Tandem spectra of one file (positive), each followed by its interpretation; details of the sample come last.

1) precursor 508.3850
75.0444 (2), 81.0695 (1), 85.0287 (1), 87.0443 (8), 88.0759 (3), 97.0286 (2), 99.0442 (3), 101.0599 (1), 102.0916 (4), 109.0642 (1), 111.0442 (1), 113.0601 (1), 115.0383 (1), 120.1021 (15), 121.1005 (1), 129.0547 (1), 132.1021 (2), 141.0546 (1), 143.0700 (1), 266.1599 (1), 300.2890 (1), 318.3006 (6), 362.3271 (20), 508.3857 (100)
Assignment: Losses from the precursor: C6H10O4 to 362.3271. Formula candidates: C26H54NO8+ 0.81. If C26H54NO8+: peaks explained: 362.3271 C20H44NO4+, 318.3006 C18H40NO3+, 129.0547 C6H9O3+, 113.0601 C6H9O2+, 111.0442 C6H7O2+, 101.0599 C5H9O2+, 99.0442 C5H7O2+, 97.0286 C5H5O2+, 87.0443 C4H7O2+, 85.0287 C4H5O2+, 75.0444 C3H7O2+. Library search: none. Observed at 552 s.

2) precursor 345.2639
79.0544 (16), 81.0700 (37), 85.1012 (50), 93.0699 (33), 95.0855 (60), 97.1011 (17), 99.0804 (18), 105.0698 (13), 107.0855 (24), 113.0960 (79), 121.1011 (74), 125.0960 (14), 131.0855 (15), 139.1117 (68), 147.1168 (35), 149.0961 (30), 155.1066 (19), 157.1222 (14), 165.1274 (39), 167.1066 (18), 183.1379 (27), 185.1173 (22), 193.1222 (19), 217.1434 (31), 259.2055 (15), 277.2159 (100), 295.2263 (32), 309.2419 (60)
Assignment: A weak lead: FA 18:1;O3 methyl ester, C19H36O5, [M+H]+. Observed at 604 s.
Fragment ions: m/z 309.2419 C19H33O3+ (loss of 2 H2O) | m/z 295.2263 C18H31O3+ (loss of CH6O2) | m/z 277.2159 C18H29O2+ (loss of CH8O3) | m/z 259.2055 C18H27O+ (loss of CH10O4) | m/z 217.1434 C11H21O4+ | m/z 185.1173 C10H17O3+ | m/z 183.1379 C11H19O2+ | m/z 167.1066 C10H15O2+ | m/z 165.1274 C11H17O+ | m/z 157.1222 C9H17O2+ | m/z 155.1066 C9H15O2+ | m/z 149.0961 C10H13O+ | m/z 147.1168 C11H15+ | m/z 139.1117 C9H15O+ | m/z 131.0855 C10H11+ | m/z 125.0960 C8H13O+ | m/z 121.1011 C9H13+ | m/z 113.0960 C7H13O+ | m/z 107.0855 C8H11+ | m/z 105.0698 C8H9+ | m/z 99.0804 C6H11O+ | m/z 97.1011 C7H13+ | m/z 95.0855 C7H11+ | m/z 93.0699 C7H9+ | m/z 85.1012 C6H13+ | m/z 81.0700 C6H9+ | m/z 79.0544 C6H7+

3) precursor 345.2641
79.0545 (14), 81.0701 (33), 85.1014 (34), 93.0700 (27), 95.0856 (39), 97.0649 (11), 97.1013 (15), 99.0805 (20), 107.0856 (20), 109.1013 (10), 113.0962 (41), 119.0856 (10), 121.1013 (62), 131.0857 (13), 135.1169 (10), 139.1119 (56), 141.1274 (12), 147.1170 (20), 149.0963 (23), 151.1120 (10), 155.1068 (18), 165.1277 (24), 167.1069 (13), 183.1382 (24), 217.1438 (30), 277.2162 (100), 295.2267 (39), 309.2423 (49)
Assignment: A weak lead: FA 18:1;O3 methyl ester, C19H36O5, [M+H]+. Observed at 576 s.
Fragment ions: m/z 309.2423 C19H33O3+ (loss of 2 H2O) | m/z 295.2267 C18H31O3+ (loss of CH6O2) | m/z 277.2162 C18H29O2+ (loss of CH8O3) | m/z 217.1438 C11H21O4+ | m/z 183.1382 C11H19O2+ | m/z 167.1069 C10H15O2+ | m/z 165.1277 C11H17O+ | m/z 155.1068 C9H15O2+ | m/z 151.1120 C10H15O+ | m/z 149.0963 C10H13O+ | m/z 147.1170 C11H15+ | m/z 141.1274 C9H17O+ | m/z 139.1119 C9H15O+ | m/z 135.1169 C10H15+ | m/z 131.0857 C10H11+ | m/z 121.1013 C9H13+ | m/z 119.0856 C9H11+ | m/z 113.0962 C7H13O+ | m/z 109.1013 C8H13+ | m/z 107.0856 C8H11+ | m/z 99.0805 C6H11O+ | m/z 97.1013 C7H13+ | m/z 97.0649 C6H9O+ | m/z 95.0856 C7H11+ | m/z 93.0700 C7H9+ | m/z 85.1014 C6H13+ | m/z 81.0701 C6H9+ | m/z 79.0545 C6H7+

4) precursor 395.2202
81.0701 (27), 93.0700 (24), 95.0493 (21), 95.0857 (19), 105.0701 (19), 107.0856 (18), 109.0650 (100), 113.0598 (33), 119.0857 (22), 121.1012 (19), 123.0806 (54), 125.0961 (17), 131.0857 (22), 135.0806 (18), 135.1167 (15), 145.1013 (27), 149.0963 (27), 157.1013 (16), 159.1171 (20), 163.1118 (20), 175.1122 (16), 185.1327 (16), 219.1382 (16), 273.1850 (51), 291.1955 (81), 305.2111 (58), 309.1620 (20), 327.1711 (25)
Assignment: Small ions: 163.1118 C11H15O+, 159.1171 C12H15+, 157.1013 C12H13+, 149.0963 C10H13O+, 145.1013 C11H13+, 135.1167 C10H15+, 135.0806 C9H11O+, 131.0857 C10H11+, 125.0961 C8H13O+, 123.0806 C8H11O+, 121.1012 C9H13+, 119.0857 C9H11+, 113.0598 C6H9O2+, 109.0650 C7H9O+, 107.0856 C8H11+, 105.0701 C8H9+, 95.0857 C7H11+, 95.0493 C6H7O+, 93.0700 C7H9+, 81.0701 C6H9+. No confident formula. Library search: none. Observed at 534 s.

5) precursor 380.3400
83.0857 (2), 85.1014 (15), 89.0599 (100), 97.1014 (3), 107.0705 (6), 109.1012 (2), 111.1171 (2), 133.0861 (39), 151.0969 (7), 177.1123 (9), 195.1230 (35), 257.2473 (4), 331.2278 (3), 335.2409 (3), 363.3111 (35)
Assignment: Small ions: 151.0969 C6H15O4+, 133.0861 C6H13O3+, 107.0705 C4H11O3+, 89.0599 C4H9O2+, 85.1014 C6H13+. Often a marker: 133.0861 (polyethylene glycol unit), 89.0599 (polyethylene glycol unit); isomers are possible. No confident formula. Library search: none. Observed at 656 s.

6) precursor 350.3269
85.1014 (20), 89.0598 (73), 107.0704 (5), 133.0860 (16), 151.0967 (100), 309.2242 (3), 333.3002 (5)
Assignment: Tentatively 2-[2-(2-tridecoxyethoxy)ethoxy]ethanol, CCCCCCCCCCCCCOCCOCCOCCO or a related isomer (C19H40O4, [M+NH4]+). Observed at 658 s.
Ranked candidates for C19H40O4 [M+NH4]+: 2-[2-(2-tridecoxyethoxy)ethoxy]ethanol, CCCCCCCCCCCCCOCCOCCOCCO, p=57% | other, p=43%
Fragment ions: m/z 333.3002 C19H41O4+ (loss of NH3) | m/z 151.0967 C6H15O4+ | m/z 107.0704 C4H11O3+ | m/z 85.1014 C6H13+

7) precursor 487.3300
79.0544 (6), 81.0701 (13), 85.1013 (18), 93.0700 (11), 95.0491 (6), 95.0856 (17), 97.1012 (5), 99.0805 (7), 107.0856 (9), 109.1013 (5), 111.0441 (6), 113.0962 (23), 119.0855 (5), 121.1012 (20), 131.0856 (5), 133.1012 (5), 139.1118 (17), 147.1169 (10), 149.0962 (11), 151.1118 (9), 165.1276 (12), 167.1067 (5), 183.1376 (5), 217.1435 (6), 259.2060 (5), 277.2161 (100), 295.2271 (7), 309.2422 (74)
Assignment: Small ions: 165.1276 C11H17O+, 151.1118 C10H15O+, 149.0962 C10H13O+, 147.1169 C11H15+, 139.1118 C9H15O+, 133.1012 C10H13+, 131.0856 C10H11+, 121.1012 C9H13+, 119.0855 C9H11+, 113.0962 C7H13O+, 111.0441 C6H7O2+, 109.1013 C8H13+, 107.0856 C8H11+, 99.0805 C6H11O+, 97.1012 C7H13+, 95.0856 C7H11+, 95.0491 C6H7O+, 93.0700 C7H9+, 85.1013 C6H13+, 81.0701 C6H9+, 79.0544 C6H7+. No confident formula. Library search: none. Observed at 624 s.

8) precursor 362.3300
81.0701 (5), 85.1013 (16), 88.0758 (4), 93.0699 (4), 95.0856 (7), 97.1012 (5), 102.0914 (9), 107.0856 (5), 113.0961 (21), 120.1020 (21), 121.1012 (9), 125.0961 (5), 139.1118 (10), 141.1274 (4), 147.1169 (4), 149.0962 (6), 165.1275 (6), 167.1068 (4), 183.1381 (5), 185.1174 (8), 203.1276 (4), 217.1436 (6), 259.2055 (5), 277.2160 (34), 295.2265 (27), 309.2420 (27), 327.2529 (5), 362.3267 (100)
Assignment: Small ions: 149.0962 C10H13O+, 147.1169 C11H15+, 141.1274 C9H17O+, 139.1118 C9H15O+, 125.0961 C8H13O+, 121.1012 C9H13+, 120.1020 C5H14NO2+, 113.0961 C7H13O+, 107.0856 C8H11+, 102.0914 C5H12NO+, 97.1012 C7H13+, 95.0856 C7H11+, 93.0699 C7H9+, 88.0758 C4H10NO+, 85.1013 C6H13+, 81.0701 C6H9+. No confident formula. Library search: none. Observed at 578 s.

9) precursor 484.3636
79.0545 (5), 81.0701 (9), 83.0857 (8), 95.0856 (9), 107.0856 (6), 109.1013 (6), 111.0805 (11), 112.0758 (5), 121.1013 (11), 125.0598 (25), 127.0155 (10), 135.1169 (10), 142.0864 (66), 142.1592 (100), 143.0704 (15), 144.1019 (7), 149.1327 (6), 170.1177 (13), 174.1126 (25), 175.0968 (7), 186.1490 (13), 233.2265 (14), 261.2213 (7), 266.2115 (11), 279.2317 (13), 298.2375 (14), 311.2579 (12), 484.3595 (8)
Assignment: Ion C27H50NO6+, likely [M+H]+ of C27H49NO6; structure open. Observed at 637 s.
Fragment ions: m/z 484.3595 C27H50NO6+ (precursor) | m/z 311.2579 C19H35O3+ | m/z 298.2375 C17H32NO3+ | m/z 279.2317 C18H31O2+ | m/z 266.2115 C16H28NO2+ | m/z 261.2213 C18H29O+ | m/z 233.2265 C17H29+ | m/z 186.1490 C10H20NO2+ | m/z 175.0968 C8H15O4+ | m/z 174.1126 C8H16NO3+ | m/z 170.1177 C9H16NO2+ | m/z 149.1327 C11H17+ | m/z 144.1019 C7H14NO2+ | m/z 143.0704 C7H11O3+ | m/z 142.1592 C9H20N+ | m/z 142.0864 C7H12NO2+ | m/z 135.1169 C10H15+ | m/z 125.0598 C7H9O2+ | m/z 121.1013 C9H13+ | m/z 112.0758 C6H10NO+ | m/z 111.0805 C7H11O+ | m/z 109.1013 C8H13+ | m/z 107.0856 C8H11+ | m/z 95.0856 C7H11+ | m/z 83.0857 C6H11+ | m/z 81.0701 C6H9+ | m/z 79.0545 C6H7+

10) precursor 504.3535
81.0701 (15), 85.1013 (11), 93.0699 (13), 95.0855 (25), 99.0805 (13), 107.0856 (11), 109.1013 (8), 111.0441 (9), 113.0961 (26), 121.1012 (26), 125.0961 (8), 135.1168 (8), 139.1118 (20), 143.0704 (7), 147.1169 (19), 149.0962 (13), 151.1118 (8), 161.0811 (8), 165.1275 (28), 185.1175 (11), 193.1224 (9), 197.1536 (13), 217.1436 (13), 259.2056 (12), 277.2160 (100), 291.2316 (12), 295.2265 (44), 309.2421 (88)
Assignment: Ion C26H50NO8+, likely [M+NH4]+ of C26H46O8; structure open. Observed at 638 s.
Fragment ions: m/z 309.2421 C19H33O3+ | m/z 295.2265 C18H31O3+ | m/z 277.2160 C18H29O2+ | m/z 259.2056 C18H27O+ | m/z 217.1436 C11H21O4+ | m/z 197.1536 C12H21O2+ | m/z 193.1224 C12H17O2+ | m/z 185.1175 C10H17O3+ | m/z 165.1275 C11H17O+ | m/z 161.0811 C7H13O4+ | m/z 151.1118 C10H15O+ | m/z 149.0962 C10H13O+ | m/z 147.1169 C11H15+ | m/z 143.0704 C7H11O3+ | m/z 139.1118 C9H15O+ | m/z 135.1168 C10H15+ | m/z 125.0961 C8H13O+ | m/z 121.1012 C9H13+ | m/z 113.0961 C7H13O+ | m/z 111.0441 C6H7O2+ | m/z 109.1013 C8H13+ | m/z 107.0856 C8H11+ | m/z 99.0805 C6H11O+ | m/z 95.0855 C7H11+ | m/z 93.0699 C7H9+ | m/z 85.1013 C6H13+ | m/z 81.0701 C6H9+

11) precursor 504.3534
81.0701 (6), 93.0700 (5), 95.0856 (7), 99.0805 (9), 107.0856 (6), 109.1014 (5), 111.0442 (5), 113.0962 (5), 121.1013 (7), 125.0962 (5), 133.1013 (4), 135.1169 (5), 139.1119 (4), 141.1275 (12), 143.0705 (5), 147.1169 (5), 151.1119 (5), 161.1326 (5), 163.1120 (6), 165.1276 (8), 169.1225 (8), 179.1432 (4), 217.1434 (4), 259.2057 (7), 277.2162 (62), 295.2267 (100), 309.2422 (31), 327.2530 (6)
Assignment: Ion C26H50NO8+, likely [M+NH4]+ of C26H46O8; structure open. Observed at 633 s.
Fragment ions: m/z 327.2530 C19H35O4+ | m/z 309.2422 C19H33O3+ | m/z 295.2267 C18H31O3+ | m/z 277.2162 C18H29O2+ | m/z 259.2057 C18H27O+ | m/z 169.1225 C10H17O2+ | m/z 165.1276 C11H17O+ | m/z 163.1120 C11H15O+ | m/z 161.1326 C12H17+ | m/z 151.1119 C10H15O+ | m/z 147.1169 C11H15+ | m/z 143.0705 C7H11O3+ | m/z 141.1275 C9H17O+ | m/z 135.1169 C10H15+ | m/z 125.0962 C8H13O+ | m/z 121.1013 C9H13+ | m/z 113.0962 C7H13O+ | m/z 111.0442 C6H7O2+ | m/z 109.1014 C8H13+ | m/z 107.0856 C8H11+ | m/z 99.0805 C6H11O+ | m/z 95.0856 C7H11+ | m/z 93.0700 C7H9+ | m/z 81.0701 C6H9+

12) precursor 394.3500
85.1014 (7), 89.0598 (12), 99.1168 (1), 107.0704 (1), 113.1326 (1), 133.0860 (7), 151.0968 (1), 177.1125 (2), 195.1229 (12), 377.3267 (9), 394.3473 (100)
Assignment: Small ions: 151.0968 C6H15O4+, 133.0860 C6H13O3+, 107.0704 C4H11O3+, 89.0598 C4H9O2+, 85.1014 C6H13+. Often a marker: 133.0860 (polyethylene glycol unit), 89.0598 (polyethylene glycol unit); isomers are possible. No confident formula. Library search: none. Observed at 648 s.

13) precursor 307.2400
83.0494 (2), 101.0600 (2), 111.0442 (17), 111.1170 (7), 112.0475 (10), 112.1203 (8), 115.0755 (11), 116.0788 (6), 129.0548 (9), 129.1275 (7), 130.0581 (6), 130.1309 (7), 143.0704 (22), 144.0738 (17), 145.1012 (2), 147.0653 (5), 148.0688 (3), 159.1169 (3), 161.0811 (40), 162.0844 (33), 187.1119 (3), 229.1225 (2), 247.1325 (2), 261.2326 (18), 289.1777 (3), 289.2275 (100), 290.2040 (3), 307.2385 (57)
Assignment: Small ions: 129.1275 C8H17O+, 115.0755 C6H11O2+, 111.1170 C8H15+, 111.0442 C6H7O2+. No confident formula. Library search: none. Observed at 527 s.

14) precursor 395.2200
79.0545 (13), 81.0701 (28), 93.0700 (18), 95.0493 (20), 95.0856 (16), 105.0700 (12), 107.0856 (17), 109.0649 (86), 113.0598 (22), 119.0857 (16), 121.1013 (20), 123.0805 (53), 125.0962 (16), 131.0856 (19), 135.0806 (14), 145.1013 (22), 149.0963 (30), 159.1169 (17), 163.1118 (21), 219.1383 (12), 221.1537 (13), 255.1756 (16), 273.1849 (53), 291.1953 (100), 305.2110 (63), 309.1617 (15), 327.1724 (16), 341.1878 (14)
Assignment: Losses from the precursor: 3 H2O to 341.1878. Small ions: 163.1118 C11H15O+, 159.1169 C12H15+, 149.0963 C10H13O+, 145.1013 C11H13+, 135.0806 C9H11O+, 131.0856 C10H11+, 125.0962 C8H13O+, 123.0805 C8H11O+, 121.1013 C9H13+, 119.0857 C9H11+, 113.0598 C6H9O2+, 109.0649 C7H9O+, 107.0856 C8H11+, 105.0700 C8H9+, 95.0856 C7H11+, 95.0493 C6H7O+, 93.0700 C7H9+, 81.0701 C6H9+, 79.0545 C6H7+. Formula candidates: C23H32NaO4+ 0.11. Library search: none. Observed at 521 s.

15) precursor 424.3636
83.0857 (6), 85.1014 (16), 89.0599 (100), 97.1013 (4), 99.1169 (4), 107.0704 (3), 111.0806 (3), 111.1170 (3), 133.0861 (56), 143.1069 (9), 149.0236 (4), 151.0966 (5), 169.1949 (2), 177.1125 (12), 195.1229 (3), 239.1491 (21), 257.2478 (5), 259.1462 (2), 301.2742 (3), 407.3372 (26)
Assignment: [M+NH4]+ of C22H46O6; probably Laureth-5, CCCCCCCCCCCCOCCOCCOCCOCCOCCO or a near isomer. Observed at 655 s.
Ranked candidates for C22H46O6 [M+NH4]+: Laureth-5, CCCCCCCCCCCCOCCOCCOCCOCCOCCO, p=82% | other, p=18%
Fragment ions: m/z 407.3372 C22H47O6+ (loss of NH3) | m/z 239.1491 C10H23O6+ | m/z 151.0966 C6H15O4+ | m/z 143.1069 C8H15O2+ | m/z 97.1013 C7H13+ | m/z 85.1014 C6H13+ | m/z 83.0857 C6H11+

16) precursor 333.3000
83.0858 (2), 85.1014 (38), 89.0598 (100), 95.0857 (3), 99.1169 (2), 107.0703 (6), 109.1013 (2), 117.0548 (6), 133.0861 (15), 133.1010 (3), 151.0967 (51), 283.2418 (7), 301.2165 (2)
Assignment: Tentatively 2-[2-(2-tridecoxyethoxy)ethoxy]ethanol, CCCCCCCCCCCCCOCCOCCOCCO or a related isomer (C19H40O4, [M+H]+). Observed at 661 s.
Ranked candidates for C19H40O4 [M+H]+: 2-[2-(2-tridecoxyethoxy)ethoxy]ethanol, CCCCCCCCCCCCCOCCOCCOCCO, p=18% | other, p=82%
Fragment ions: m/z 151.0967 C6H15O4+ | m/z 117.0548 C5H9O3+ | m/z 107.0703 C4H11O3+ | m/z 85.1014 C6H13+

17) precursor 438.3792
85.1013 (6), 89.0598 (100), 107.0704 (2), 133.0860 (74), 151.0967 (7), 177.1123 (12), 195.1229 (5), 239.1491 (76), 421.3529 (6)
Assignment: Ion C23H52NO6+, likely [M+NH4]+ of C23H48O6; structure open. Observed at 662 s.
Ranked candidates for C23H48O6 [M+NH4]+: 2-[2-[2-[2-(2-tridecoxyethoxy)ethoxy]ethoxy]ethoxy]ethanol, CCCCCCCCCCCCCOCCOCCOCCOCCOCCO, p=20% | CCCCCCCCCCCC(C)OCCOCCOCCOCCOCCO (in silico), p=11% | other, p=69%
Fragment ions: m/z 421.3529 C23H49O6+ (loss of NH3) | m/z 239.1491 C10H23O6+ | m/z 195.1229 C8H19O5+ | m/z 151.0967 C6H15O4+ | m/z 85.1013 C6H13+

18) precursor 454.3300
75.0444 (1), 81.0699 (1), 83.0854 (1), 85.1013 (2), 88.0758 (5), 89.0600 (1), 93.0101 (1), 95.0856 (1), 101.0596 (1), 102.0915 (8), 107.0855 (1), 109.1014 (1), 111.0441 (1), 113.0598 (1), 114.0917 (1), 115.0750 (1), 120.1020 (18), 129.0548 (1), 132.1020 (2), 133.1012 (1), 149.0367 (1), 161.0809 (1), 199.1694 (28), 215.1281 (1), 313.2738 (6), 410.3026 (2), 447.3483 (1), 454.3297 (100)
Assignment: Formula candidates: C22H49NO6P+ 0.73. The first would be C22H48NO6P as [M+H]+. If C22H49NO6P+: fragments: 410.3026 C20H45NO5P+, 313.2738 C19H37O3+, 199.1694 C12H23O2+, 149.0367 C5H10O3P+, 132.1020 C6H14NO2+, 120.1020 C5H14NO2+, 114.0917 C6H12NO+, 113.0598 C6H9O2+, 111.0441 C6H7O2+, 102.0915 C5H12NO+, 95.0856 C7H11+, 88.0758 C4H10NO+, 85.1013 C6H13+, 75.0444 C3H7O2+. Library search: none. Observed at 604 s.

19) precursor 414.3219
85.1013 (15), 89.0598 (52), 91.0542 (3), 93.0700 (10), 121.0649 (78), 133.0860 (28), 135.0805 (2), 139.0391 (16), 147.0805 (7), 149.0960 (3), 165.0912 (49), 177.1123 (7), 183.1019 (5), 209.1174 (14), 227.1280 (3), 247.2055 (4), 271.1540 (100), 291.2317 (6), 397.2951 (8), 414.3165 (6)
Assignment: Ion C23H44NO5+, likely [M+NH4]+ of C23H40O5; structure open. Observed at 646 s.
Ranked candidates for C23H40O5 [M+NH4]+: CCCCCCC(C)(C)c1ccc(OCCOCCOCCOCCO)cc1, p=30% | other, p=70%
Fragment ions: m/z 397.2951 C23H41O5+ (loss of NH3) | m/z 271.1540 C14H23O5+ | m/z 209.1174 C12H17O3+ | m/z 183.1019 C10H15O3+ | m/z 165.0912 C10H13O2+ | m/z 147.0805 C10H11O+ | m/z 139.0391 C7H7O3+ | m/z 121.0649 C8H9O+ | m/z 93.0700 C7H9+ | m/z 85.1013 C6H13+

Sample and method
Source given for the study: environmental samples
Instrument: Q Exactive
Preparation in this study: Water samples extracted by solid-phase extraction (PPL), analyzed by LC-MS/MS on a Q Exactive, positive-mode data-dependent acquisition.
Extract: solid-phase extraction (PPL)
Material: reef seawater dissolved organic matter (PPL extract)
Setting: coral reef, Moorea
Study: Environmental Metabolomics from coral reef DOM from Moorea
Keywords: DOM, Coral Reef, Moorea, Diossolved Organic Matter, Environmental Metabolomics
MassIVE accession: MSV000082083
